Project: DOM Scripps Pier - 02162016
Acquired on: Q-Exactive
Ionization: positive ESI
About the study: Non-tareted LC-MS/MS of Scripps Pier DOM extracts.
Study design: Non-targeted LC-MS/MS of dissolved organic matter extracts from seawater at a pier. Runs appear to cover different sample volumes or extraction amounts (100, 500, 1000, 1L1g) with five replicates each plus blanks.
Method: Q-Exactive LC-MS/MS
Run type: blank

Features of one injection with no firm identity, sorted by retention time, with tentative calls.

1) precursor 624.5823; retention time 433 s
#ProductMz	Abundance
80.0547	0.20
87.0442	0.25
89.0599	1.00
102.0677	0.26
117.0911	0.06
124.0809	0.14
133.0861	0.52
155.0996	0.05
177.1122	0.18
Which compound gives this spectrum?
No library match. No formula scored well. Fragments with one fitting formula: 89.0599 C4H9O2+, 87.0442 C4H7O2+. Possible markers: 89.0599 (polyethylene glycol unit).

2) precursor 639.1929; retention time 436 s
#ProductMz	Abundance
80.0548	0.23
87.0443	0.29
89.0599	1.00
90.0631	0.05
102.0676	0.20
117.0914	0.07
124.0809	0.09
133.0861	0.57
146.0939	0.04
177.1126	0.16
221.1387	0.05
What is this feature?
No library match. No formula scored well. Fragments with one fitting formula: 89.0599 C4H9O2+, 87.0443 C4H7O2+. Possible markers: 89.0599 (polyethylene glycol unit).

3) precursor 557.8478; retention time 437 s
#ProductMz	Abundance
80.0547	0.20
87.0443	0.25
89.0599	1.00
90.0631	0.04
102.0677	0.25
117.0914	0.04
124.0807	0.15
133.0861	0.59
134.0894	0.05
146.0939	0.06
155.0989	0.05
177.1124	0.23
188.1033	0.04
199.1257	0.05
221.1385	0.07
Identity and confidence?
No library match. No formula scored well. Fragments with one fitting formula: 89.0599 C4H9O2+, 87.0443 C4H7O2+. Possible markers: 89.0599 (polyethylene glycol unit).

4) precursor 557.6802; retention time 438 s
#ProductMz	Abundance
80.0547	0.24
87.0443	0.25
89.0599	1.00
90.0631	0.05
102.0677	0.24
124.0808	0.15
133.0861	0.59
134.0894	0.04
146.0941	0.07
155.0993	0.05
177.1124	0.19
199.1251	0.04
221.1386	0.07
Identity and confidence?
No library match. No formula scored well. Fragments with one fitting formula: 89.0599 C4H9O2+, 87.0443 C4H7O2+. Possible markers: 89.0599 (polyethylene glycol unit).

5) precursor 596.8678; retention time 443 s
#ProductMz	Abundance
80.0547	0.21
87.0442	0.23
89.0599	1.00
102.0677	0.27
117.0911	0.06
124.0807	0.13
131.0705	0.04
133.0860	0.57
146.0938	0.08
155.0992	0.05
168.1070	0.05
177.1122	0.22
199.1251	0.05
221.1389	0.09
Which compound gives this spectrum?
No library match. No formula scored well. Fragments with one fitting formula: 89.0599 C4H9O2+, 87.0442 C4H7O2+. Possible markers: 89.0599 (polyethylene glycol unit).

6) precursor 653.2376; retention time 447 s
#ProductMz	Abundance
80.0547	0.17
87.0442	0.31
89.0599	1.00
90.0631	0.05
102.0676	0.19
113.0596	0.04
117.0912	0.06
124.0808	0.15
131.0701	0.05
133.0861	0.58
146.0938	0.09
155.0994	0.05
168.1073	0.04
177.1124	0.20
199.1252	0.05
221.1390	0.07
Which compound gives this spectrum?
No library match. No formula scored well. Fragments with one fitting formula: 89.0599 C4H9O2+, 87.0442 C4H7O2+. Possible markers: 89.0599 (polyethylene glycol unit).

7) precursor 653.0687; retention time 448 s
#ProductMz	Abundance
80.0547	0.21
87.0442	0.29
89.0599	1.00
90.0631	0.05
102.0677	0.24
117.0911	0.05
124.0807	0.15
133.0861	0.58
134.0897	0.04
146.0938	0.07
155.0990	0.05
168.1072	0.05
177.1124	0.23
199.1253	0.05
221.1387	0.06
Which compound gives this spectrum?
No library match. No formula scored well. Fragments with one fitting formula: 89.0599 C4H9O2+, 87.0442 C4H7O2+. Possible markers: 89.0599 (polyethylene glycol unit).

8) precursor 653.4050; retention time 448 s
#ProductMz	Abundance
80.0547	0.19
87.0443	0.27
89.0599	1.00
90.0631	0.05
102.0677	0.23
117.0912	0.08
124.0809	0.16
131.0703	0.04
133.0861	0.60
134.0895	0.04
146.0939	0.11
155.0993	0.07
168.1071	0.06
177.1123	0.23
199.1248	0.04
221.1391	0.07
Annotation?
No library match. No formula scored well. Fragments with one fitting formula: 89.0599 C4H9O2+, 87.0443 C4H7O2+. Possible markers: 89.0599 (polyethylene glycol unit).

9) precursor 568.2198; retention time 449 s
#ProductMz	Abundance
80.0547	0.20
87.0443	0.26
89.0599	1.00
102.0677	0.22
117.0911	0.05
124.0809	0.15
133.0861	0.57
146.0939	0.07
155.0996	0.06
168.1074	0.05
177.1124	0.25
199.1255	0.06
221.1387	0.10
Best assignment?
Best ion formula, uncertain: C30H34NO10+. This spectrum alone may not be enough to confirm it.
Structure candidates for C30H30O10 [M+NH4]+, most likely first: O=C(OCCOCCOC(=O)c1ccccc1C(=O)OCCOCCOC(=O)c1ccccc1)c1ccccc1 (in silico): 10% | not listed: 90%
Peak formulas, by exact mass: 87.0443 C4H7O2+ | 89.0599 C4H9O2+ | 117.0911 C6H13O2+ | 133.0861 C6H13O3+ | 177.1124 C8H17O4+ | 221.1387 C10H21O5+

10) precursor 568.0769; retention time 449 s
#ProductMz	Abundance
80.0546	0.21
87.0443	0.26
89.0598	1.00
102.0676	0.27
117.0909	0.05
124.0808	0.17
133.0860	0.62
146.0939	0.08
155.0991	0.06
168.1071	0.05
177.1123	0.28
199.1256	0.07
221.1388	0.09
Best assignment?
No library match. No formula scored well. Fragments with one fitting formula: 89.0598 C4H9O2+, 87.0443 C4H7O2+. Possible markers: 89.0598 (polyethylene glycol unit).

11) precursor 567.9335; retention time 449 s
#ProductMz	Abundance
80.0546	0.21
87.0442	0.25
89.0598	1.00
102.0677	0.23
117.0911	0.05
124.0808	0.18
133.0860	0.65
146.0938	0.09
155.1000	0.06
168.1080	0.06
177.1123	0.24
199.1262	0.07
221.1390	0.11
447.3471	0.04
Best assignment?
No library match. No formula scored well. Fragments with one fitting formula: 89.0598 C4H9O2+, 87.0442 C4H7O2+. Possible markers: 89.0598 (polyethylene glycol unit).

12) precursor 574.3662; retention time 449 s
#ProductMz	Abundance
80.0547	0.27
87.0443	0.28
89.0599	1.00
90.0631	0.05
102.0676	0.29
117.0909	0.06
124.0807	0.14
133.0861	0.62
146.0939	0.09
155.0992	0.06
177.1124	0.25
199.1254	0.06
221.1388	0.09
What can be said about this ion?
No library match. No formula scored well. Fragments with one fitting formula: 89.0599 C4H9O2+, 87.0443 C4H7O2+. Possible markers: 89.0599 (polyethylene glycol unit).

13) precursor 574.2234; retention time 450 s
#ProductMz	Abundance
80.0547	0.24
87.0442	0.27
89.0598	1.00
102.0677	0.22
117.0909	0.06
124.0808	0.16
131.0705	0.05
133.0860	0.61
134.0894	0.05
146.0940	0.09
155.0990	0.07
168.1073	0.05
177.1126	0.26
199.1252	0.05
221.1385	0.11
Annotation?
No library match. No formula scored well. Fragments with one fitting formula: 89.0598 C4H9O2+, 87.0442 C4H7O2+. Possible markers: 89.0598 (polyethylene glycol unit).

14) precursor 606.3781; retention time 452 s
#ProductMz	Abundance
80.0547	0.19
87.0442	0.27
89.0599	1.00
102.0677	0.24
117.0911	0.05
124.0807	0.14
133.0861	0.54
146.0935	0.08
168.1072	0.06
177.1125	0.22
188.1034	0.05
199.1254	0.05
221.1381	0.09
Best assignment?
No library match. Ranked ion formulas (unconfirmed): C30H57NO9P+ (score 0.34, explains 80%). Fragments with one fitting formula: 89.0599 C4H9O2+, 87.0442 C4H7O2+. Possible markers: 89.0599 (polyethylene glycol unit).

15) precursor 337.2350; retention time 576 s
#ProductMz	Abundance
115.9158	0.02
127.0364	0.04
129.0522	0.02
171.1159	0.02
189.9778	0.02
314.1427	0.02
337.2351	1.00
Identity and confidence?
Ion C18H34NaO4+, likely [M+Na]+ of C18H34O4; structure open.

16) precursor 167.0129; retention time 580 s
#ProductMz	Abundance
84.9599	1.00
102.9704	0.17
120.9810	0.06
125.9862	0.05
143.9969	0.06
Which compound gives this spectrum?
Likely inorganic or metal-containing ion.
